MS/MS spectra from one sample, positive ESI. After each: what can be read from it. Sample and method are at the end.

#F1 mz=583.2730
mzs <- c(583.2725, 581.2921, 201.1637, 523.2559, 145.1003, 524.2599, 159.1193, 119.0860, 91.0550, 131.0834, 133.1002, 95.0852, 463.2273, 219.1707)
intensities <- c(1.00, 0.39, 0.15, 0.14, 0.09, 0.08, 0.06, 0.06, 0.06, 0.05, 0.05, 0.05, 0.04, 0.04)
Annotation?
Small ions: 119.0860 C9H11+, 95.0852 C7H11+. Formula: undetermined. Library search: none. Eluted at 4.2 min.

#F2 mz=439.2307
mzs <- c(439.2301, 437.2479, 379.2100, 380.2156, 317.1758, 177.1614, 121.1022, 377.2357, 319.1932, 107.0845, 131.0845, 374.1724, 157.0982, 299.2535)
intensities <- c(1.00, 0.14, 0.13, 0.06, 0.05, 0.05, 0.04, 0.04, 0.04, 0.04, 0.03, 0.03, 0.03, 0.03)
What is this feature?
Best ion formula, uncertain: C21H36NaO8+. Eluted at 4.2 min.

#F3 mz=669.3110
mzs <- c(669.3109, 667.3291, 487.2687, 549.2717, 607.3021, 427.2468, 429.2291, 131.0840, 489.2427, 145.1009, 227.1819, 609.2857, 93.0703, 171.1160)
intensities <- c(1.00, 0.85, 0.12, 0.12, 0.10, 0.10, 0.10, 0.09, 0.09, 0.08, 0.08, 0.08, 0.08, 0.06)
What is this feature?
Best ion formula, uncertain: C31H50NaO14+. A better scan would help confirm this. Eluted at 4.2 min.

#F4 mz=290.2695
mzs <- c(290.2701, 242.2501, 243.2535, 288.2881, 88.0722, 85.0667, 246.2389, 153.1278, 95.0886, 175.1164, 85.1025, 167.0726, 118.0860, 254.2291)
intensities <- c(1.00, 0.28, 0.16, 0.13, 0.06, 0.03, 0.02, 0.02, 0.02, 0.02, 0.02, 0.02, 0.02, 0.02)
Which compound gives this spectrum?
Best ion formula, uncertain: C16H36NO3+. A better scan would help confirm this. Eluted at 4.3 min.

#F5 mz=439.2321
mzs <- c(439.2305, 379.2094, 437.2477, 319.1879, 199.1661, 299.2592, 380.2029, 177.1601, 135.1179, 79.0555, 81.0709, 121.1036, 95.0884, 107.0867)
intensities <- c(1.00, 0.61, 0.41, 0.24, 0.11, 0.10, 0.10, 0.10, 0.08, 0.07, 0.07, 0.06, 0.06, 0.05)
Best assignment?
Best ion formula, uncertain: C21H36NaO8+. A better scan would help confirm this. Eluted at 4.3 min.

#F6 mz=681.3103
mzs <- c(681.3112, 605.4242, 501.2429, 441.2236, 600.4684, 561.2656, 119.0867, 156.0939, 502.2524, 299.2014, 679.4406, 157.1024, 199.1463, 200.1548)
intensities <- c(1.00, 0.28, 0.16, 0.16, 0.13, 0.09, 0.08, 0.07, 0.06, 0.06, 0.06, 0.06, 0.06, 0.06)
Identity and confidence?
Best ion formula, uncertain: C32H50NaO14+. Eluted at 4.3 min.

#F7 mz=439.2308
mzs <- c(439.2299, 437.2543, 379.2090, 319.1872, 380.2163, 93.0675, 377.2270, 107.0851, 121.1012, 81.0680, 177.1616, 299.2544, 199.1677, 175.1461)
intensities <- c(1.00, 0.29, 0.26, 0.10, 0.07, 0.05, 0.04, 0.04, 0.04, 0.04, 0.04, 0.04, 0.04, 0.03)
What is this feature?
Ion C21H36NaO8+, likely [M+Na]+ of C21H36O8; structure open. Class: Carboxylic acids and derivatives. Eluted at 4.3 min.
Peaks: 107.0851 C8H11+; 121.1012 C9H13+; 319.1872 C17H28NaO4+; 379.2090 C19H32NaO6+ (loss of C2H4O2); 439.2299 C21H36NaO8+ (precursor)

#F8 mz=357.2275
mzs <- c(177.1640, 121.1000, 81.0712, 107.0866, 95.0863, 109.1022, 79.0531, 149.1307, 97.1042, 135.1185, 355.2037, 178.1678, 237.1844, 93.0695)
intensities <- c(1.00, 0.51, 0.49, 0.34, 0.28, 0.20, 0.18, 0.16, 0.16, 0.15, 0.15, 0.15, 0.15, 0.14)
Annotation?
Ion formula C19H33O6+; adduct and structure open. A better scan would help confirm this. Eluted at 4.3 min.

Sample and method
Sample origin: Homo sapiens
Mass spectrometer: maXis
Preparation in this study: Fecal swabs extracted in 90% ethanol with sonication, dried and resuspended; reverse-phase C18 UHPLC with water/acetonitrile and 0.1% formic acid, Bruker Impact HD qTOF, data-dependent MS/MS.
Material: feces (swab extract)
Extract: 90% ethanol
Study: AMG 500 09202016
